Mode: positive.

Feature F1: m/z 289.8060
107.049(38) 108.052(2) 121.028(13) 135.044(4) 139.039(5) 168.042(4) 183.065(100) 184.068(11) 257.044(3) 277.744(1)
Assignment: Not annotated. Observed at 10.0 min.

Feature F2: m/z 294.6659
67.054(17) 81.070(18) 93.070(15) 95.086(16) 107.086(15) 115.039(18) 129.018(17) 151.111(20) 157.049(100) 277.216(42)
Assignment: Small ions: 93.070 C7H9+, 81.070 C6H9+, 67.054 C5H7+. Observed at 10.0 min.

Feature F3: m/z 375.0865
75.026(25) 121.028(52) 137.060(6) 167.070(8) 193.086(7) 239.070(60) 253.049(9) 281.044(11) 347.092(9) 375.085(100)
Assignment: Precursor loses CO to 347.092. Small ions: 167.070 C9H11O3+, 137.060 C8H9O2+. Observed at 10.0 min.

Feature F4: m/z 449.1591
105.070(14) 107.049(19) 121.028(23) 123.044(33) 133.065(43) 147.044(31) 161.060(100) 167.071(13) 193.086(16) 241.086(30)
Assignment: Small ions: 123.044 C7H7O2+, 107.049 C7H7O+, 105.070 C8H9+. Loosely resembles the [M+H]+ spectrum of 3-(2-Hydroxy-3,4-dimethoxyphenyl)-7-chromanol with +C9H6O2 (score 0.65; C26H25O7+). Observed at 10.0 min.

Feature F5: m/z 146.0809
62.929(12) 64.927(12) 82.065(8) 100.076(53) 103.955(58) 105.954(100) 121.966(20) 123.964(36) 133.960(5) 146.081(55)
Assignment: Best ion formula, uncertain: C6H12NO3+. Some main peaks are unassigned, so the spectrum may be mixed. Observed at 10.0 min.

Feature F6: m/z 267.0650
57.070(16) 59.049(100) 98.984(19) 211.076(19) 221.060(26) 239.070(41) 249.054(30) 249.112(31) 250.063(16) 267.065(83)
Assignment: The ion is C16H11O4+. Observed at 10.1 min.

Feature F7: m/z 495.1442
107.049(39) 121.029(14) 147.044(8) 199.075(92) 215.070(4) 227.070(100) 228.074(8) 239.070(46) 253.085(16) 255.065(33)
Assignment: Best ion formula, uncertain: C30H23O7+. Another ion of the same compound would help confirm this. (p = 0.88). Observed at 10.1 min.
Assigned peaks: 255.065 = C15H11O4+ | 253.085 = C16H13O3+ | 239.070 = C15H11O3+ | 227.070 = C14H11O3+ | 199.075 = C13H11O2+ | 147.044 = C9H7O2+ | 121.029 = C7H5O2+ | 107.049 = C7H7O+

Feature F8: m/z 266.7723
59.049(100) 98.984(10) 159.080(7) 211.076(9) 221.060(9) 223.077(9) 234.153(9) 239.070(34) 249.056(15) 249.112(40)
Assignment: Small ions: 59.049 C3H7O+. Observed at 10.1 min.

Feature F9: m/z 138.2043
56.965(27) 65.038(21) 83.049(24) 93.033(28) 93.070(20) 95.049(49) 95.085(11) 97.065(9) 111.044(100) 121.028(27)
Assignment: Not annotated. Observed at 10.1 min.

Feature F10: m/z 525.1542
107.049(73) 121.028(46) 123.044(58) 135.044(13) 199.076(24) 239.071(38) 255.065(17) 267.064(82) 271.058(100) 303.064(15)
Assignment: Best ion formula, uncertain: C31H25O8+. (p = 0.73). Observed at 10.1 min.
Assigned peaks: 303.064 = C19H11O4+ | 267.064 = C16H11O4+ | 255.065 = C15H11O4+ | 199.076 = C13H11O2+ | 135.044 = C8H7O2+ | 123.044 = C7H7O2+ | 121.028 = C7H5O2+ | 107.049 = C7H7O+

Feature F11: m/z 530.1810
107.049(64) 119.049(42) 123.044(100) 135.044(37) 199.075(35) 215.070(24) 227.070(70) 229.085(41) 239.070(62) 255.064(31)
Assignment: Best ion formula, uncertain: C30H28NO8+. (p = 0.78). Observed at 10.2 min.
Assigned peaks: 255.064 = C15H11O4+ | 239.070 = C15H11O3+ | 229.085 = C14H13O3+ | 227.070 = C14H11O3+ | 215.070 = C13H11O3+ | 199.075 = C13H11O2+ | 135.044 = C8H7O2+ | 123.044 = C7H7O2+ | 119.049 = C8H7O+ | 107.049 = C7H7O+

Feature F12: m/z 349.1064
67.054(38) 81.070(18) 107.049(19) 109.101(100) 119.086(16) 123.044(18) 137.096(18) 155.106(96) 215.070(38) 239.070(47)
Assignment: Formula candidates: C21H17O5+ (score 0.72, explains 85%); C13H21N2O7S+ (score 0.25, explains 89%). Under C21H17O5+: fragments: 239.070 C15H11O3+, 215.070 C13H11O3+, 123.044 C7H7O2+, 119.086 C9H11+, 107.049 C7H7O+, 81.070 C6H9+, 67.054 C5H7+. Observed at 10.2 min.

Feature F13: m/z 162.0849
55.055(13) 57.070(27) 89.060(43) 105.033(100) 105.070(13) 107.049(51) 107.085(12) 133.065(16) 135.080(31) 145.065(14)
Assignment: Not annotated. Observed at 10.2 min.

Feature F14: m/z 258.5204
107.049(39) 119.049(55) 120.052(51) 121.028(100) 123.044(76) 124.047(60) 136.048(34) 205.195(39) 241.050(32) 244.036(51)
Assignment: Unassigned. Observed at 10.2 min.

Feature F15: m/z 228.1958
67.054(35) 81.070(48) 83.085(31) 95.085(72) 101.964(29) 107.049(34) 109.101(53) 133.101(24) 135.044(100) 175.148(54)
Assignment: The ion is C13H26NO2+. (p = 0.97). Observed at 10.2 min.
Assigned peaks: 175.148 = C13H19+ | 133.101 = C10H13+ | 109.101 = C8H13+ | 107.049 = C7H7O+ | 95.085 = C7H11+ | 83.085 = C6H11+ | 81.070 = C6H9+ | 67.054 = C5H7+

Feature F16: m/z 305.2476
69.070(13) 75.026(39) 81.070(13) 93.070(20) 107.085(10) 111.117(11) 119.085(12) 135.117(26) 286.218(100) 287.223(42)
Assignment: Best ion formula, uncertain: C20H33O2+. Some main peaks are unassigned, so the spectrum may be mixed. Observed at 10.2 min.

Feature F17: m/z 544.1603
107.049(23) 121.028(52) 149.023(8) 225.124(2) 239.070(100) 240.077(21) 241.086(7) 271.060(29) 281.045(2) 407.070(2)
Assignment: Best ion formula, uncertain: C30H26NO9+. Another ion of the same compound would help confirm this. (p = 0.75). Observed at 10.2 min.
Assigned peaks: 271.060 = C15H11O5+ | 241.086 = C15H13O3+ | 239.070 = C15H11O3+ | 149.023 = C8H5O3+ | 121.028 = C7H5O2+ | 107.049 = C7H7O+

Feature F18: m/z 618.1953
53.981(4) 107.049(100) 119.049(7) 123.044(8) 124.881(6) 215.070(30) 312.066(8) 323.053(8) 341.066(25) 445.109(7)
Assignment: Small ions: 123.044 C7H7O2+, 107.049 C7H7O+. Formula candidates: C31H33NNaO11+ (score 0.15, explains 89%). Observed at 10.3 min.

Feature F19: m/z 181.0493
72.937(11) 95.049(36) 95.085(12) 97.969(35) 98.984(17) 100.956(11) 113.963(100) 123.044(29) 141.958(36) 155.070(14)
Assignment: Best ion formula, uncertain: C9H9O4+. May be an in-source fragment. Some main peaks are unassigned, so the spectrum may be mixed. Observed at 10.3 min.

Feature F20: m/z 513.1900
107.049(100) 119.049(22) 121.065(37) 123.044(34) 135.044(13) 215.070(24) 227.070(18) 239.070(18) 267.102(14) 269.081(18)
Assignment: Best ion formula, uncertain: C31H29O7+. (p = 0.81). Observed at 10.4 min.
Assigned peaks: 269.081 = C16H13O4+ | 239.070 = C15H11O3+ | 227.070 = C14H11O3+ | 215.070 = C13H11O3+ | 135.044 = C8H7O2+ | 123.044 = C7H7O2+ | 121.065 = C8H9O+ | 119.049 = C8H7O+ | 107.049 = C7H7O+

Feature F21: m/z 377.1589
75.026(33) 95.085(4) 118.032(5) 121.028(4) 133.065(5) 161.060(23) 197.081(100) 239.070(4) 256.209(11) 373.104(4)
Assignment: Best ion formula, uncertain: C20H25O7+. (p = 0.80). Observed at 10.4 min.
Assigned peaks: 197.081 = C10H13O4+ | 161.060 = C10H9O2+ | 133.065 = C9H9O+ | 121.028 = C7H5O2+

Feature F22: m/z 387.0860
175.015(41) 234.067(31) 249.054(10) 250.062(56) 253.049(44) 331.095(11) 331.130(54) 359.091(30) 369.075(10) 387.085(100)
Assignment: Precursor loses H2O to 369.075, CO to 359.091. Observed at 10.4 min.

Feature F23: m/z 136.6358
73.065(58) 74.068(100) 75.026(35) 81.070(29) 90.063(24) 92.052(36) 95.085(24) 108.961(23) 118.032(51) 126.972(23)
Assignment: No annotation. Observed at 10.4 min.

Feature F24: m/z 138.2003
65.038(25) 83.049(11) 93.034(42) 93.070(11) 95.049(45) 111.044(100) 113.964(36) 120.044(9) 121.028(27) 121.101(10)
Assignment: Unknown. Observed at 10.5 min.

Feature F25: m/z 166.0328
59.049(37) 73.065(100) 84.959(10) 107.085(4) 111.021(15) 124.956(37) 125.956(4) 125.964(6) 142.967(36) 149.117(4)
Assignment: Not annotated. Observed at 10.6 min.

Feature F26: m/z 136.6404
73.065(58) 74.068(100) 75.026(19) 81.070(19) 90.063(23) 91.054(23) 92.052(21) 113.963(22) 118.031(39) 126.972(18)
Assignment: Unassigned. Observed at 10.7 min.

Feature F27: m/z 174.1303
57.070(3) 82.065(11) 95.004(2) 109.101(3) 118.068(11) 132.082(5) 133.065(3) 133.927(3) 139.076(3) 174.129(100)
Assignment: Precursor loses C4H8 to 118.068. Small ions: 57.070 C4H9+. Observed at 10.7 min.

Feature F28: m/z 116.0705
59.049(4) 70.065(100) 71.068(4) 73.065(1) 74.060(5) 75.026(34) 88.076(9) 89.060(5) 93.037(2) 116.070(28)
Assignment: Tentatively Proline, O=C(O)C1CCCN1 or a related isomer (C5H9NO2, [M+H]+). (p = 0.68). Observed at 10.8 min.
Possible structures for C5H9NO2 [M+H]+ (probability): Proline, O=C(O)C1CCCN1, p=0.34 | other, p=0.66
Assigned peaks: 116.070 = C5H10NO2+ (precursor) | 89.060 = C4H9O2+ | 88.076 = C4H10NO+ | 74.060 = C3H8NO+ | 70.065 = C4H8N+ | 59.049 = C3H7O+

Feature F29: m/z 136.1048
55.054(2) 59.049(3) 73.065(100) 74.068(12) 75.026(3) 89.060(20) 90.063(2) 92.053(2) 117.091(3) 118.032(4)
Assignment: Likely 2-(2-Ethoxyethoxy)ethanol, CCOCCOCCO (C6H14O3, [M+H]+). Class: Organooxygen compounds. What was isolated is the M+1 isotope of that ion. (p = 0.76). Observed at 10.8 min.

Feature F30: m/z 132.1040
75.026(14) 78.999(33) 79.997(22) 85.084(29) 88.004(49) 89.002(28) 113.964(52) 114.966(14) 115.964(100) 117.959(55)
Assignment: Not annotated. Observed at 10.8 min.

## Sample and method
The study covers: Aspergillaceae sp., Meruliaceae sp.
Mass spectrometer: Q Exactive Plus
Extract: 50/50 methanol/water
Material: unwetted wood shavings
Data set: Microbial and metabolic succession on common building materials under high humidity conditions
